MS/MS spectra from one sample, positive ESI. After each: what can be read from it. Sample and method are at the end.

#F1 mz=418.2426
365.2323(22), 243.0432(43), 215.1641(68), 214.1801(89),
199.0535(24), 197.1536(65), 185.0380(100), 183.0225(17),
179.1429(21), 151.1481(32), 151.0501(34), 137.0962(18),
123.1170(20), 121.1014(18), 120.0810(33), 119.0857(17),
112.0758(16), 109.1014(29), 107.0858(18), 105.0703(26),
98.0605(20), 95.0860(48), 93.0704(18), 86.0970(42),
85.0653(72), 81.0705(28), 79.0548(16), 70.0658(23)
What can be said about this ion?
Losses from the precursor: C8H13NO5 to 215.1641. By mass alone: 151.1481 C11H19+, 151.0501 C7H7N2O2+, 137.0962 C9H13O+, 123.1170 C9H15+, 121.1014 C9H13+, 120.0810 C8H10N+, 119.0857 C9H11+, 112.0758 C6H10NO+, 109.1014 C8H13+, 107.0858 C8H11+, 105.0703 C8H9+, 98.0605 C5H8NO+, 95.0860 C7H11+, 93.0704 C7H9+, 86.0970 C5H12N+, 85.0653 C5H9O+, 81.0705 C6H9+, 79.0548 C6H7+. Commonly read as 120.0810 (phenylalanine immonium), 86.0970 (leucine or isoleucine immonium), though other structures fit. RT = 9.3 min

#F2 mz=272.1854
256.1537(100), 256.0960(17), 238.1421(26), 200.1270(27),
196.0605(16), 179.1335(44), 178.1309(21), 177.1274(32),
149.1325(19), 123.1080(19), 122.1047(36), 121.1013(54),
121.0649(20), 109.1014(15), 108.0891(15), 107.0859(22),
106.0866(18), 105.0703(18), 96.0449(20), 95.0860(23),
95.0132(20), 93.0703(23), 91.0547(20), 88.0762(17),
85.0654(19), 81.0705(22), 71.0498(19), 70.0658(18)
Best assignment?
The ion is C14H26NO4+. RT = 9.3 min.
Annotated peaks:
71.0498 = C4H7O+
81.0705 = C6H9+
85.0654 = C5H9O+
91.0547 = C7H7+
93.0703 = C7H9+
95.0132 = C5H3O2+
95.0860 = C7H11+
105.0703 = C8H9+
107.0859 = C8H11+
109.1014 = C8H13+
121.0649 = C8H9O+
121.1013 = C9H13+
149.1325 = C11H17+
177.1274 = C12H17O+

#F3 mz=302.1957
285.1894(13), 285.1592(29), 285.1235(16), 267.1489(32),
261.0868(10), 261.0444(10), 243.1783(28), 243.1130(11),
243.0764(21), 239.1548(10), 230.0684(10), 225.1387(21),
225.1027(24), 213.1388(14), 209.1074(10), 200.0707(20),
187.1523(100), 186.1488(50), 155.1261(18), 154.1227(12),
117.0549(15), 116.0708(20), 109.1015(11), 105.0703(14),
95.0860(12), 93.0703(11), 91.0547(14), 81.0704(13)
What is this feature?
By mass alone: 154.1227 C9H16NO+, 117.0549 C5H9O3+, 116.0708 C5H10NO2+, 109.1015 C8H13+, 105.0703 C8H9+, 95.0860 C7H11+, 93.0703 C7H9+, 91.0547 C7H7+, 81.0704 C6H9+. RT = 9.3 min

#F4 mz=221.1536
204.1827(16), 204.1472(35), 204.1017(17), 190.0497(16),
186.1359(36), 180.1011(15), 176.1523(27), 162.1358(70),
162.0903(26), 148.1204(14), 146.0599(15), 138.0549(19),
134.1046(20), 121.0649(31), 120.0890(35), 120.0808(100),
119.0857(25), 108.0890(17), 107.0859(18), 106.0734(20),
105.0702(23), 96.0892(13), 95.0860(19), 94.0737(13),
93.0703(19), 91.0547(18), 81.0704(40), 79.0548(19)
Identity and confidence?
By mass alone: 121.0649 C8H9O+, 119.0857 C9H11+, 107.0859 C8H11+, 105.0702 C8H9+, 95.0860 C7H11+, 93.0703 C7H9+, 91.0547 C7H7+, 81.0704 C6H9+, 79.0548 C6H7+. Commonly read as 91.0547 (benzyl or tropylium), though other structures fit. RT = 9.3 min

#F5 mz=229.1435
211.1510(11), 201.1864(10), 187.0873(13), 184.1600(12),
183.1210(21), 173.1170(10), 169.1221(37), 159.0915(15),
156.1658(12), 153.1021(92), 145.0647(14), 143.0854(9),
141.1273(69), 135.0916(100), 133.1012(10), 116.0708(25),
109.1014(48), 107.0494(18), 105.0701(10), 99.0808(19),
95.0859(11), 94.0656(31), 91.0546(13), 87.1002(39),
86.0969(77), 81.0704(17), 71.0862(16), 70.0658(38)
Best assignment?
Losses from the precursor: C2H4O2 to 169.1221. By mass alone: 173.1170 C9H17O3+, 169.1221 C10H17O2+, 159.0915 C10H11N2+, 153.1021 C8H13N2O+, 141.1273 C9H17O+, 135.0916 C8H11N2+, 109.1014 C8H13+, 99.0808 C6H11O+, 95.0859 C7H11+, 94.0656 C6H8N+, 86.0969 C5H12N+, 81.0704 C6H9+. Commonly read as 159.0915 (tryptophan immonium), 86.0969 (leucine or isoleucine immonium), though other structures fit. RT = 9.3 min

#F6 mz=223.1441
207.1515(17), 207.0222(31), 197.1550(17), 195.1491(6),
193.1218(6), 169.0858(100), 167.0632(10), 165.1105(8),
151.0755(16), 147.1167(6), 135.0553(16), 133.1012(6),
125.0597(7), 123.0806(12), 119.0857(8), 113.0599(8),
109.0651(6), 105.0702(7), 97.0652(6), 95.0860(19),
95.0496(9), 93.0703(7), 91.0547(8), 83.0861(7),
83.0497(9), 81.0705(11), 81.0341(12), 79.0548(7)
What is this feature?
By mass alone: 147.1167 C11H15+, 133.1012 C10H13+, 125.0597 C7H9O2+, 123.0806 C8H11O+, 119.0857 C9H11+, 113.0599 C6H9O2+, 109.0651 C7H9O+, 105.0702 C8H9+, 97.0652 C6H9O+, 95.0860 C7H11+, 95.0496 C6H7O+, 93.0703 C7H9+, 91.0547 C7H7+, 83.0861 C6H11+, 83.0497 C5H7O+, 81.0705 C6H9+, 81.0341 C5H5O+, 79.0548 C6H7+. RT = 9.4 min

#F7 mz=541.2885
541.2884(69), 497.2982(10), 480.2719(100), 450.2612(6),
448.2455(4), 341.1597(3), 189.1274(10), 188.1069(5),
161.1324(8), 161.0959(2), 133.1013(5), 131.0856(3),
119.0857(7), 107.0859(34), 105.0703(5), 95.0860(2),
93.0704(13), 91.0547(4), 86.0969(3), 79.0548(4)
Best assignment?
Tentatively COC1CCC=C(C)C(=O)Nc2ccc(O)c(c2)CC(C)CC(OC)C(O)C(C)C=C(C)C1OC(N)=O or a related isomer (C28H42N2O7, [M+Na]+). RT = 9.4 min.
Annotated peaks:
93.0704 = C7H9+
105.0703 = C8H9+
107.0859 = C8H11+
119.0857 = C9H11+
133.1013 = C10H13+
161.1324 = C12H17+
188.1069 = C12H14NO+
189.1274 = C13H17O+
448.2455 = C26H35NNaO4+
450.2612 = C26H37NNaO4+
480.2719 = C27H39NNaO5+
497.2982 = C27H42N2NaO5+
541.2884 = precursor

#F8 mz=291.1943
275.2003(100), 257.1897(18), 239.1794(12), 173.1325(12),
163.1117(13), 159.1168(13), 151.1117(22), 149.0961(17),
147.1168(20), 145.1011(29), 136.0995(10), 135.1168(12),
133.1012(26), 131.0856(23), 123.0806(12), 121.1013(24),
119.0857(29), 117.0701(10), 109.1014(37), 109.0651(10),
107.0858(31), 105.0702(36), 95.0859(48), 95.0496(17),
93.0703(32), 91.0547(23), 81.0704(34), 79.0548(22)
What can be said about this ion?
The ion is C18H27O3+. RT = 9.4 min.
Annotated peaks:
79.0548 = C6H7+
81.0704 = C6H9+
91.0547 = C7H7+
93.0703 = C7H9+
95.0496 = C6H7O+
95.0859 = C7H11+
105.0702 = C8H9+
107.0858 = C8H11+
109.0651 = C7H9O+
109.1014 = C8H13+
117.0701 = C9H9+
119.0857 = C9H11+
121.1013 = C9H13+
123.0806 = C8H11O+
131.0856 = C10H11+
133.1012 = C10H13+
135.1168 = C10H15+
145.1011 = C11H13+
147.1168 = C11H15+
149.0961 = C10H13O+
151.1117 = C10H15O+
159.1168 = C12H15+
163.1117 = C11H15O+
173.1325 = C13H17+

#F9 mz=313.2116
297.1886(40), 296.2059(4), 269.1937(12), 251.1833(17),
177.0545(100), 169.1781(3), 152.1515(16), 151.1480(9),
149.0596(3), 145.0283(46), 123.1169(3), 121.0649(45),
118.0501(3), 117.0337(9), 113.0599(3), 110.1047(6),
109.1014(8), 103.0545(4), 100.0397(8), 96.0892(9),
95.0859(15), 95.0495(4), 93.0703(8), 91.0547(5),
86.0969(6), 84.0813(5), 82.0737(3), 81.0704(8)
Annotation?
By mass alone: 151.1480 C11H19+, 121.0649 C8H9O+, 109.1014 C8H13+, 100.0397 C4H6NO2+, 95.0859 C7H11+, 93.0703 C7H9+, 86.0969 C5H12N+, 81.0704 C6H9+. RT = 9.4 min

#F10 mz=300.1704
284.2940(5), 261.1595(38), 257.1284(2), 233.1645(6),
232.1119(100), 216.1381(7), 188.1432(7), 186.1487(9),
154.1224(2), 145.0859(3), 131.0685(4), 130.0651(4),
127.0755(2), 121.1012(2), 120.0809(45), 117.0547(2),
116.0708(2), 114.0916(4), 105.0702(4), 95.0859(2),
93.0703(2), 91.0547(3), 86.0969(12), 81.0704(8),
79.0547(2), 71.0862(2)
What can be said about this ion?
Candidate ion formulas, none certain: C17H22N3O2+ (87% of fragment height). If right, neutral C17H21N3O2, [M+H]+. Assuming C17H22N3O2+: fragments: 261.1595 C15H21N2O2+, 233.1645 C14H21N2O+, 216.1381 C14H18NO+, 188.1432 C13H18N+, 120.0809 C8H10N+, 86.0969 C5H12N+, 81.0704 C6H9+. RT = 9.4 min

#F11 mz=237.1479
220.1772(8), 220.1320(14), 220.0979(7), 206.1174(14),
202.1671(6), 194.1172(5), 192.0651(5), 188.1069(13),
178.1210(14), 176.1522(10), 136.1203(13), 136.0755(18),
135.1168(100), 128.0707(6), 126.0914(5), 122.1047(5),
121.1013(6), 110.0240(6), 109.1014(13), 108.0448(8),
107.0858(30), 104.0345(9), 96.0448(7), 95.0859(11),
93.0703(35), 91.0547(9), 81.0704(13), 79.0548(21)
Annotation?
Ion formula probably C14H21O3+. RT = 9.4 min.
Annotated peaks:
79.0548 = C6H7+
81.0704 = C6H9+
91.0547 = C7H7+
93.0703 = C7H9+
95.0859 = C7H11+
107.0858 = C8H11+
109.1014 = C8H13+
121.1013 = C9H13+
135.1168 = C10H15+

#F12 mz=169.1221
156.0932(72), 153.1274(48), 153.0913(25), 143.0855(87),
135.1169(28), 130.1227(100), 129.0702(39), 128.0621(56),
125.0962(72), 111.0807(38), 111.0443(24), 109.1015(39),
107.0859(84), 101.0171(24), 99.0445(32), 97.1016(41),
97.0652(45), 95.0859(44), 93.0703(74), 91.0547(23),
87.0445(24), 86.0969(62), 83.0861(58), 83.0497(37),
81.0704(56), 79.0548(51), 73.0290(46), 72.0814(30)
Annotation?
Losses from the precursor: C2H4O2 to 109.1015. By mass alone: 153.1274 C10H17O+, 153.0913 C9H13O2+, 135.1169 C10H15+, 125.0962 C8H13O+, 111.0807 C7H11O+, 111.0443 C6H7O2+, 109.1015 C8H13+, 107.0859 C8H11+, 99.0445 C5H7O2+, 97.1016 C7H13+, 97.0652 C6H9O+, 95.0859 C7H11+, 93.0703 C7H9+, 87.0445 C4H7O2+, 83.0861 C6H11+, 83.0497 C5H7O+, 81.0704 C6H9+, 79.0548 C6H7+. RT = 9.4 min

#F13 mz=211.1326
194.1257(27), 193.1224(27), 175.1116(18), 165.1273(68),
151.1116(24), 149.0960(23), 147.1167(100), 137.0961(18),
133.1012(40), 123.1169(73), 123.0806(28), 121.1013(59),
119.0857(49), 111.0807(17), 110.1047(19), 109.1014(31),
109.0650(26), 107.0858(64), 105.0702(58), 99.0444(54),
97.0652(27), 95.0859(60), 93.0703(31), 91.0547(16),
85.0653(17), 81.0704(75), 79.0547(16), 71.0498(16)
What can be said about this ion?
The ion is C12H19O3+. RT = 9.4 min.
Annotated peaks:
71.0498 = C4H7O+
79.0547 = C6H7+
81.0704 = C6H9+
85.0653 = C5H9O+
91.0547 = C7H7+
93.0703 = C7H9+
95.0859 = C7H11+
97.0652 = C6H9O+
99.0444 = C5H7O2+
105.0702 = C8H9+
107.0858 = C8H11+
109.0650 = C7H9O+
109.1014 = C8H13+
111.0807 = C7H11O+
119.0857 = C9H11+
121.1013 = C9H13+
123.0806 = C8H11O+
123.1169 = C9H15+
133.1012 = C10H13+
137.0961 = C9H13O+
147.1167 = C11H15+
149.0960 = C10H13O+
151.1116 = C10H15O+
165.1273 = C11H17O+
175.1116 = C12H15O+
193.1224 = C12H17O2+

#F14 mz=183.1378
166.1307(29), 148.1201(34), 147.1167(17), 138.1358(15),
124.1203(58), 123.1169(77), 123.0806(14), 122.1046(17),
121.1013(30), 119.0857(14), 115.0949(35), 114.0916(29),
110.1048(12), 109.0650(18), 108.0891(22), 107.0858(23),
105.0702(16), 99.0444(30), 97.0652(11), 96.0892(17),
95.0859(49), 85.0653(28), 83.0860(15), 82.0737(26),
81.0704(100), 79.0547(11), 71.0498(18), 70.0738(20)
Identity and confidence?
C11H19O2+; most likely C11H18O2 as [M+H]+. No structure assigned. RT = 9.5 min.
Annotated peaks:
71.0498 = C4H7O+
79.0547 = C6H7+
81.0704 = C6H9+
83.0860 = C6H11+
85.0653 = C5H9O+
95.0859 = C7H11+
97.0652 = C6H9O+
99.0444 = C5H7O2+
105.0702 = C8H9+
107.0858 = C8H11+
109.0650 = C7H9O+
119.0857 = C9H11+
121.1013 = C9H13+
123.0806 = C8H11O+
123.1169 = C9H15+
147.1167 = C11H15+

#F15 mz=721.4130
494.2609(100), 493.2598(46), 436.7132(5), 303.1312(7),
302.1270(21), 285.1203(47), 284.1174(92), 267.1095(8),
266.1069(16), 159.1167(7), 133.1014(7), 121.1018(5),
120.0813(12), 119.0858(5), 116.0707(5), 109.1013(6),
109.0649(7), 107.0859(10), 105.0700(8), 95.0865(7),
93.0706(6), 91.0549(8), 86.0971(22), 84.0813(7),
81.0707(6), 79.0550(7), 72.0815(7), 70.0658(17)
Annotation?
By mass alone: 159.1167 C12H15+, 133.1014 C10H13+, 121.1018 C9H13+, 120.0813 C8H10N+, 119.0858 C9H11+, 116.0707 C5H10NO2+, 109.1013 C8H13+, 109.0649 C7H9O+, 107.0859 C8H11+, 105.0700 C8H9+, 84.0813 C5H10N+. RT = 9.5 min

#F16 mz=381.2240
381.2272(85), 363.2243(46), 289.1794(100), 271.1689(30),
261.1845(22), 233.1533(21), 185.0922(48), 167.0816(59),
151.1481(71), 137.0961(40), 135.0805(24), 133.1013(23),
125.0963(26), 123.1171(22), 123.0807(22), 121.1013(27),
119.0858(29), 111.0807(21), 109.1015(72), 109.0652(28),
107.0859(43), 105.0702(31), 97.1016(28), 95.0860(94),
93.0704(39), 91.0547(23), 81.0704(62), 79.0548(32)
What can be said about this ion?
Candidate ion formulas, none certain: C17H29N6O4+ (95% of fragment height). By mass alone: 167.0816 C8H11N2O2+, 151.1481 C11H19+, 137.0961 C9H13O+, 135.0805 C9H11O+, 133.1013 C10H13+, 125.0963 C8H13O+, 123.1171 C9H15+, 123.0807 C8H11O+, 121.1013 C9H13+, 119.0858 C9H11+, 111.0807 C7H11O+, 109.1015 C8H13+, 109.0652 C7H9O+, 107.0859 C8H11+, 105.0702 C8H9+, 97.1016 C7H13+, 95.0860 C7H11+, 93.0704 C7H9+, 91.0547 C7H7+, 81.0704 C6H9+, 79.0548 C6H7+. Commonly read as 91.0547 (benzyl or tropylium), though other structures fit. RT = 9.5 min

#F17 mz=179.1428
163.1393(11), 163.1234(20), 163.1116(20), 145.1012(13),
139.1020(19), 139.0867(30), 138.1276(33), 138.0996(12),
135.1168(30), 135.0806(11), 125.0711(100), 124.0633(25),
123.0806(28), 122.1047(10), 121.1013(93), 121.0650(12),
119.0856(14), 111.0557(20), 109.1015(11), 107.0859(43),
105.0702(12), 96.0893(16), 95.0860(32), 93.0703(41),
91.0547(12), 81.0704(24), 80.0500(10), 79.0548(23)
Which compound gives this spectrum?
C12H19O+; most likely C12H18O as [M+H]+. No structure assigned. RT = 9.5 min.
Annotated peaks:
79.0548 = C6H7+
81.0704 = C6H9+
91.0547 = C7H7+
93.0703 = C7H9+
95.0860 = C7H11+
105.0702 = C8H9+
107.0859 = C8H11+
109.1015 = C8H13+
119.0856 = C9H11+
121.0650 = C8H9O+
121.1013 = C9H13+
123.0806 = C8H11O+
135.0806 = C9H11O+
135.1168 = C10H15+
145.1012 = C11H13+
163.1116 = C11H15O+

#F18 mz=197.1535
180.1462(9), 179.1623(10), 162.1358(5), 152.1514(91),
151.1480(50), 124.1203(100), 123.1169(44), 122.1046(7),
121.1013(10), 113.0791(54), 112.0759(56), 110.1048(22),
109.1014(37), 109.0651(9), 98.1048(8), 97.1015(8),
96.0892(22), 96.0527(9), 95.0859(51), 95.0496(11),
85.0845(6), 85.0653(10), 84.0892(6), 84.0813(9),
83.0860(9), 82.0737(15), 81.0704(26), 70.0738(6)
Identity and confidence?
The ion is C12H21O2+. Some main peaks are unassigned, so the spectrum may be mixed. RT = 9.6 min

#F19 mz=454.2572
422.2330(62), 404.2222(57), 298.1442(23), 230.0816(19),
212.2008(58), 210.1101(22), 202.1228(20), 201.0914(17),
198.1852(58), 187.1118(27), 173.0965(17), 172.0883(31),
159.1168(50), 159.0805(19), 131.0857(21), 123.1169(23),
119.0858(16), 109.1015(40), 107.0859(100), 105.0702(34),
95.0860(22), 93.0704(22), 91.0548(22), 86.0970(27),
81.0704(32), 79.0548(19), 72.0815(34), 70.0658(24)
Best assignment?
Candidate ion formulas, none certain: C27H36NO5+ (87% of fragment height). By mass alone: 159.1168 C12H15+, 131.0857 C10H11+, 123.1169 C9H15+, 119.0858 C9H11+, 109.1015 C8H13+, 107.0859 C8H11+, 105.0702 C8H9+, 95.0860 C7H11+, 93.0704 C7H9+, 91.0548 C7H7+, 86.0970 C5H12N+, 81.0704 C6H9+, 79.0548 C6H7+. Commonly read as 91.0548 (benzyl or tropylium), 86.0970 (leucine or isoleucine immonium), though other structures fit. RT = 9.6 min

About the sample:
Acquired on: Q Exactive
Run type: medium control
Medium: modified maltose-yeast extract-malt extract agar
Title: Metabolomics of plant pathogen Streptomyces sp. 11-1-2
